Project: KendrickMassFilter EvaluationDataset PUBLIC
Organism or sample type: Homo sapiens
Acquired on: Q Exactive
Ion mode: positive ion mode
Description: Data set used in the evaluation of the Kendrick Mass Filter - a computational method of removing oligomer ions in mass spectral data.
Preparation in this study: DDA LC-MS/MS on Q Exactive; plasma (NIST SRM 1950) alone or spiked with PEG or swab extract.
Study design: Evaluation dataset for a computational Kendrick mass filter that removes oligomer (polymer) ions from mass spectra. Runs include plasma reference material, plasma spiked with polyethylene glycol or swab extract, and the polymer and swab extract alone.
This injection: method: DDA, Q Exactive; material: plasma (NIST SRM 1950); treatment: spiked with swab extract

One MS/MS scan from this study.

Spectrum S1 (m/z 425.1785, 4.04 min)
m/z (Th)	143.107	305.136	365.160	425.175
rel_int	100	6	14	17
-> Tentative composition C19H30NaO9+.
Fragment ions: 425.175 = C19H30NaO9+ precursor; 365.160 = C19H25O7+; 305.136 = C15H22NaO5+; 143.107 = C8H15O2+
Chance of each structure for C19H30O9 [M+Na]+: CCC(C)(C)C(=O)OCCOC(=O)COCOC(=O)C1CCCCC1C(=O)O, p=0.08; C=C(C)C(=O)OCC(O)COC(=O)CCC(=O)OCCOC(=O)C(C)(C)CC, p=0.04; something else, p=0.88
